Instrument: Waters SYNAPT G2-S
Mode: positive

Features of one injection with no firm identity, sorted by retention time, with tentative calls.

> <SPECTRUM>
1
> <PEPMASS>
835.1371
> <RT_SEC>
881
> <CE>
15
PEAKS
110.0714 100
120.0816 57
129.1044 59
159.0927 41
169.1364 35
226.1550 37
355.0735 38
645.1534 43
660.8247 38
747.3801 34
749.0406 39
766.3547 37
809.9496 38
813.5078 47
Fragments with one fitting formula: 120.0816 C8H10N+. Often a marker: 120.0816 (phenylalanine immonium); isomers are possible. The spectrum may be mixed.

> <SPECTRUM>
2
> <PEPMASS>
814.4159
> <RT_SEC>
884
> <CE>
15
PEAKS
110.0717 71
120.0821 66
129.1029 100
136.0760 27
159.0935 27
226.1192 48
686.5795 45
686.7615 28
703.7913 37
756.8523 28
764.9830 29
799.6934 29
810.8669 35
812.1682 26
Fragments with one fitting formula: 136.0760 C8H10NO+, 129.1029 C6H13N2O+. Often a marker: 136.0760 (tyrosine immonium); isomers are possible. The spectrum may be mixed.

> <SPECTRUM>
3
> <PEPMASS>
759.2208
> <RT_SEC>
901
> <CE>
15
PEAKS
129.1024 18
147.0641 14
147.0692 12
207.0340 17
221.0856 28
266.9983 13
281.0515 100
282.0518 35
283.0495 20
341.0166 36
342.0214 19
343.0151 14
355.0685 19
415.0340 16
Fragments with one fitting formula: 129.1024 C6H13N2O+. The spectrum may be mixed.

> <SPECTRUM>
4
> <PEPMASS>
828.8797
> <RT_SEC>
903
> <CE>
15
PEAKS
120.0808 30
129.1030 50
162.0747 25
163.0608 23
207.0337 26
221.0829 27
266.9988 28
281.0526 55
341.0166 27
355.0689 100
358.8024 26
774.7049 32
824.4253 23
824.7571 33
Fragments with one fitting formula: 129.1030 C6H13N2O+, 120.0808 C8H10N+. Often a marker: 120.0808 (phenylalanine immonium); isomers are possible. The spectrum may be mixed.

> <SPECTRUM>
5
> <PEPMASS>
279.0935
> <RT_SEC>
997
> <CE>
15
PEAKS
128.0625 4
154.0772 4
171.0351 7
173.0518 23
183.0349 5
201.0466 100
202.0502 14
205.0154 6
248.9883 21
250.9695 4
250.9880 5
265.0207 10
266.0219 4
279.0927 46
Losses from the precursor: C6H6 to 201.0466. Tentatively Triphenylphosphine oxide, O=P(c1ccccc1)(c1ccccc1)c1ccccc1 (C18H15OP, [M+H]+). Likely class: Benzene and substituted derivatives. This scan alone may not settle the call.
Possible structures for C18H15OP [M+H]+ (probability): Triphenylphosphine oxide, O=P(c1ccccc1)(c1ccccc1)c1ccccc1: 0.68; 5-phenyl-8,9-dihydrobenzo[b]phosphindole 5-oxide, O=P1(c2ccccc2)C2=C(CCC=C2)c2ccccc21: 0.03; not listed: 0.29

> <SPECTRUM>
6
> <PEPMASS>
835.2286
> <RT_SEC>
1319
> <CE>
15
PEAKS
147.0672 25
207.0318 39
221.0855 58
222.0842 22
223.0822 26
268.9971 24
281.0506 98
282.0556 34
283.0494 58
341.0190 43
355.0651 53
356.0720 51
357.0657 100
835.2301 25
Reads as siloxane background ion. The spectrum may be mixed.

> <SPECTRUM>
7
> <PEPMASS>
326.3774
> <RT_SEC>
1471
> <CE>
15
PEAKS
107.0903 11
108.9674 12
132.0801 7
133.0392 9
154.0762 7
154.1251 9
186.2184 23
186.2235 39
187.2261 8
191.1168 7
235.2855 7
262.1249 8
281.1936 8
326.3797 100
Unassigned.
